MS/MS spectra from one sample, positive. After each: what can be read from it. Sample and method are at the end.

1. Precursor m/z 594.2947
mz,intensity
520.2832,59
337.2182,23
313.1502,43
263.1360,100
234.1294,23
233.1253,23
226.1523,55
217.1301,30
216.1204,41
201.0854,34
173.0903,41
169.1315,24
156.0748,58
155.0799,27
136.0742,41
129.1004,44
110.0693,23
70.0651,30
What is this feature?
By mass alone: 70.0651 C4H8N+. Commonly read as 70.0651 (proline immonium), though other structures fit. RT = 3.5 min

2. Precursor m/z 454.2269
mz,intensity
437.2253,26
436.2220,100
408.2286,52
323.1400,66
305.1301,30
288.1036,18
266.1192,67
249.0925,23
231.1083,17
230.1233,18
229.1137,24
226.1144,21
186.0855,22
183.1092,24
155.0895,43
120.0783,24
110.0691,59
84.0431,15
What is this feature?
Unknown. RT = 2.8 min

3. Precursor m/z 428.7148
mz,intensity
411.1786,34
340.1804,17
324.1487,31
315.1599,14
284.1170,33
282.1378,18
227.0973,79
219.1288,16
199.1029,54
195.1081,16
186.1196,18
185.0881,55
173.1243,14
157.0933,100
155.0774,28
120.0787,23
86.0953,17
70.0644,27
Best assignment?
By mass alone: 86.0953 C5H12N+, 70.0644 C4H8N+. Commonly read as 86.0953 (leucine or isoleucine immonium), 70.0644 (proline immonium), though other structures fit. RT = 3.0 min

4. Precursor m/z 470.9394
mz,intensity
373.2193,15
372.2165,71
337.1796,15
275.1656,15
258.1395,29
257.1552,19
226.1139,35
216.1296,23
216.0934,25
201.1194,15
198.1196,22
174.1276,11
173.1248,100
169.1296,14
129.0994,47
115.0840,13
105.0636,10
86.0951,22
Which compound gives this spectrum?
By mass alone: 105.0636 C3H9N2O2+, 86.0951 C5H12N+. Commonly read as 86.0951 (leucine or isoleucine immonium), though other structures fit. RT = 2.9 min

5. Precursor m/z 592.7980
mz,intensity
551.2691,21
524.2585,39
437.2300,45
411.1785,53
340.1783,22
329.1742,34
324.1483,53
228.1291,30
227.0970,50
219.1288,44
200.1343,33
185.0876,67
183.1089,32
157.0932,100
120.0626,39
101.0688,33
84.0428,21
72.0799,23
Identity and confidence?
By mass alone: 101.0688 C4H9N2O+, 72.0799 C4H10N+. RT = 3.2 min

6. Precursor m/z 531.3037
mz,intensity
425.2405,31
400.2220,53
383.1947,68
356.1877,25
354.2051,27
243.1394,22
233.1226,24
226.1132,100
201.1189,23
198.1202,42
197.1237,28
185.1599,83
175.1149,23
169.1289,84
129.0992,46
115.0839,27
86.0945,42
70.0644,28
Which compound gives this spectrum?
By mass alone: 86.0945 C5H12N+, 70.0644 C4H8N+. Commonly read as 86.0945 (leucine or isoleucine immonium), 70.0644 (proline immonium), though other structures fit. RT = 3.1 min

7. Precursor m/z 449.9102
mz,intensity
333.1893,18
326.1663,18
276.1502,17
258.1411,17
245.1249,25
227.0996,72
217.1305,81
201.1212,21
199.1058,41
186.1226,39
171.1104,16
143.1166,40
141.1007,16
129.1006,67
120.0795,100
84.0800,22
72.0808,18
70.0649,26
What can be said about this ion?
By mass alone: 84.0800 C5H10N+, 72.0808 C4H10N+, 70.0649 C4H8N+. Commonly read as 84.0800 (lysine or pipecolate immonium), 70.0649 (proline immonium), though other structures fit. RT = 3.5 min

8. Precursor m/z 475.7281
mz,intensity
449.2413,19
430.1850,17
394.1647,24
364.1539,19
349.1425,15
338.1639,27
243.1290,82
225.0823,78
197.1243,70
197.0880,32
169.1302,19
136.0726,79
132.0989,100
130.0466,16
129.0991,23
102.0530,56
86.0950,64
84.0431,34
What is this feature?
By mass alone: 102.0530 C4H8NO2+, 86.0950 C5H12N+. Commonly read as 86.0950 (leucine or isoleucine immonium), though other structures fit. RT = 2.9 min

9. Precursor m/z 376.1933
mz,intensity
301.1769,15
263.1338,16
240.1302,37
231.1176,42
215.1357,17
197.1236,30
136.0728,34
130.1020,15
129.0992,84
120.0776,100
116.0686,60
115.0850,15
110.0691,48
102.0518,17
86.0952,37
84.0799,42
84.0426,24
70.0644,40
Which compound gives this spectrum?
By mass alone: 116.0686 C5H10NO2+, 115.0850 C5H11N2O+, 86.0952 C5H12N+, 84.0799 C5H10N+, 70.0644 C4H8N+. Commonly read as 86.0952 (leucine or isoleucine immonium), 84.0799 (lysine or pipecolate immonium), 70.0644 (proline immonium), though other structures fit. RT = 3.2 min

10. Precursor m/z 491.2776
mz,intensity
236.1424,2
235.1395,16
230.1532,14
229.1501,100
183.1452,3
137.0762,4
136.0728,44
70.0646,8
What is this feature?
Best ion formula, uncertain: C25H39N4O6+. Much of the strong signal is not assigned to this ion. RT = 3.2 min

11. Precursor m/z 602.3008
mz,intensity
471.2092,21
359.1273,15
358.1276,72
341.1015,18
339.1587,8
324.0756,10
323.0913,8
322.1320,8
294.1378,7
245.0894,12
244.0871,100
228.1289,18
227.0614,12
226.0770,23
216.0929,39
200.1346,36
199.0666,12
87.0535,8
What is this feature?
Tentative formulas, best first: C35H44N3O4S+ (100% of fragment height). By mass alone: 87.0535 C3H7N2O+. RT = 3.1 min

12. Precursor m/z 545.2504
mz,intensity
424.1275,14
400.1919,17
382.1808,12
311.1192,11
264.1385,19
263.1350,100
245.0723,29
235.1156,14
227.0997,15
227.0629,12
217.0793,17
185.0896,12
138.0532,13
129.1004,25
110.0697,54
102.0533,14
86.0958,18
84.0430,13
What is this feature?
Best ion formula, uncertain: C25H38N4NaO8+. Another ion of the same compound would help confirm this. (p = 0.52). RT = 3.3 min.
Peak formulas, by exact mass: 129.1004: C6H13N2O+ | 102.0533: C4H8NO2+ | 86.0958: C5H12N+

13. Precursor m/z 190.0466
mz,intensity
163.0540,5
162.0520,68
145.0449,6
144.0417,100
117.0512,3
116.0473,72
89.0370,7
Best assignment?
Tentative formulas, best first: C8H9NNaO3+ (81% of fragment height). Neutral losses: CO to 162.0520, CH2O2 to 144.0417, C2H2O3 to 116.0473. RT = 3.4 min

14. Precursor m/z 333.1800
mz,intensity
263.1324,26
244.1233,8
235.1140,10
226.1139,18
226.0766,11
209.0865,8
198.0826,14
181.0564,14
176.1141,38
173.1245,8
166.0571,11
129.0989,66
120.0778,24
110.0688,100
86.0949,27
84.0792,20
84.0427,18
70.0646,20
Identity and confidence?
Best ion formula, uncertain: C18H25N2O4+. Another ion of the same compound would help confirm this. RT = 3.0 min

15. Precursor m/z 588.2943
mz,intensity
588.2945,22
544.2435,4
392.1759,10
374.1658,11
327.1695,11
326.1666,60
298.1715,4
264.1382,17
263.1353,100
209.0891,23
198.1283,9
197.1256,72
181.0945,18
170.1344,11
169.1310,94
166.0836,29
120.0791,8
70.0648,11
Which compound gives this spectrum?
[M+H]+ of C29H41N5O8; a weak lead is CC(C)C(NC(=O)C1CCCN1)C(=O)NC(CCC(=O)O)C(=O)N1CCCC1C(=O)NC(Cc1ccccc1)C(=O)O or something close to it. Likely class: Polypeptides. This scan alone may not settle the call. (p = 0.65). RT = 3.3 min.
Peak formulas, by exact mass: 588.2945: C29H42N5O8+ precursor | 120.0791: C8H10N+ | 70.0648: C4H8N+
Possible structures for C29H41N5O8 [M+H]+ (probability): CC(C)C(NC(=O)C1CCCN1)C(=O)NC(CCC(=O)O)C(=O)N1CCCC1C(=O)NC(Cc1ccccc1)C(=O)O (65%) | something else (35%)

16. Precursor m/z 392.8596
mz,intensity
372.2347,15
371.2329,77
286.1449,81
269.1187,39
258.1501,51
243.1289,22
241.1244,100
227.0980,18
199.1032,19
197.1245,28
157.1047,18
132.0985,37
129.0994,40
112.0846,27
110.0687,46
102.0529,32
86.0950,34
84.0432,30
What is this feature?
By mass alone: 102.0529 C4H8NO2+, 86.0950 C5H12N+. Commonly read as 86.0950 (leucine or isoleucine immonium), though other structures fit. RT = 2.9 min

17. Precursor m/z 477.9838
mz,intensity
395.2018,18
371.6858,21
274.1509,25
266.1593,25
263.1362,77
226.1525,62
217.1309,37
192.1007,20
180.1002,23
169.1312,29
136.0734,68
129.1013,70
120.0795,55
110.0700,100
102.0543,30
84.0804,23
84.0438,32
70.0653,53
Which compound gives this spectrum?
By mass alone: 102.0543 C4H8NO2+, 84.0804 C5H10N+, 70.0653 C4H8N+. Commonly read as 84.0804 (lysine or pipecolate immonium), 70.0653 (proline immonium), though other structures fit. RT = 3.5 min

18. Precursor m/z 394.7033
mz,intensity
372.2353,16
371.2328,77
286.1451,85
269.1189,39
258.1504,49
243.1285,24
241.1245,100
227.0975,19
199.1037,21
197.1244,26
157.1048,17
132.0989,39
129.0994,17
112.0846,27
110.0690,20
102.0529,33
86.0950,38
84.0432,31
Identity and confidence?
By mass alone: 102.0529 C4H8NO2+, 86.0950 C5H12N+. Commonly read as 86.0950 (leucine or isoleucine immonium), though other structures fit. RT = 2.9 min

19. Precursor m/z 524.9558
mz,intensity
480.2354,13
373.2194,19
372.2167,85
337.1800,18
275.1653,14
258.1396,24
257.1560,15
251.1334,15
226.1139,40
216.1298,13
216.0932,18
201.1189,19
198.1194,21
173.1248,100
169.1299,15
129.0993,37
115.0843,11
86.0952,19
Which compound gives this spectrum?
By mass alone: 115.0843 C5H11N2O+, 86.0952 C5H12N+. Commonly read as 86.0952 (leucine or isoleucine immonium), though other structures fit. RT = 2.9 min

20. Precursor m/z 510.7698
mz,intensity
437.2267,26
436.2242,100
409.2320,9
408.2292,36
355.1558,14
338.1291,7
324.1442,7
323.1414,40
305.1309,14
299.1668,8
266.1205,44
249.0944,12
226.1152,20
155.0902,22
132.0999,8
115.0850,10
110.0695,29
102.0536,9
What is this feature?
By mass alone: 115.0850 C5H11N2O+, 102.0536 C4H8NO2+. RT = 3.2 min

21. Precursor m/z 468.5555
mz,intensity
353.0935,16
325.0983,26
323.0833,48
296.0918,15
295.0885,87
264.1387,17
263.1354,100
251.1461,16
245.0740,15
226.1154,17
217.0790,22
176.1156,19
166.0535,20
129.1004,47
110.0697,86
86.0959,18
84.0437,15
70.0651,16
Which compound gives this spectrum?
By mass alone: 86.0959 C5H12N+, 70.0651 C4H8N+. Commonly read as 86.0959 (leucine or isoleucine immonium), 70.0651 (proline immonium), though other structures fit. RT = 3.3 min

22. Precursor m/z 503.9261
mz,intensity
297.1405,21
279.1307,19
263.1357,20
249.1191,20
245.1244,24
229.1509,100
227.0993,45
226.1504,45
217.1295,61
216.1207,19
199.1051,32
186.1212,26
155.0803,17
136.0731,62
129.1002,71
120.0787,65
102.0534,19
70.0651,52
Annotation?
By mass alone: 102.0534 C4H8NO2+, 70.0651 C4H8N+. Commonly read as 70.0651 (proline immonium), though other structures fit. RT = 3.4 min

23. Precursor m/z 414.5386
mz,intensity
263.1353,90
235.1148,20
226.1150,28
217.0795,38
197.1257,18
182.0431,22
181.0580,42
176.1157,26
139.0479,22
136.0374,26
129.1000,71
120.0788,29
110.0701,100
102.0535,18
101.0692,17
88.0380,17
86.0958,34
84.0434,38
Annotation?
By mass alone: 102.0535 C4H8NO2+, 101.0692 C4H9N2O+, 88.0380 C3H6NO2+, 86.0958 C5H12N+. Commonly read as 86.0958 (leucine or isoleucine immonium), though other structures fit. RT = 3.3 min

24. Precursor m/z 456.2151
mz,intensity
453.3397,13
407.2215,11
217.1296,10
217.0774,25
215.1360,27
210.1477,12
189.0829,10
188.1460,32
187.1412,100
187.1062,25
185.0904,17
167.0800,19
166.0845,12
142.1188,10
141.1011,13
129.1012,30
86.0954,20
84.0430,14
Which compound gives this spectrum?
By mass alone: 86.0954 C5H12N+. Commonly read as 86.0954 (leucine or isoleucine immonium), though other structures fit. RT = 3.4 min

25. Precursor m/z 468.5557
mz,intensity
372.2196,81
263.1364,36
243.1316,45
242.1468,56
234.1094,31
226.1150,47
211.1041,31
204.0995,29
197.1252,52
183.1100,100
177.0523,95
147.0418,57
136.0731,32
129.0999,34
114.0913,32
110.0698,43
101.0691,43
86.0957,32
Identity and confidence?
By mass alone: 101.0691 C4H9N2O+, 86.0957 C5H12N+. Commonly read as 86.0957 (leucine or isoleucine immonium), though other structures fit. RT = 3.3 min

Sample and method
Organism or sample type: Mus musculus
Mass spectrometer: impact
Preparation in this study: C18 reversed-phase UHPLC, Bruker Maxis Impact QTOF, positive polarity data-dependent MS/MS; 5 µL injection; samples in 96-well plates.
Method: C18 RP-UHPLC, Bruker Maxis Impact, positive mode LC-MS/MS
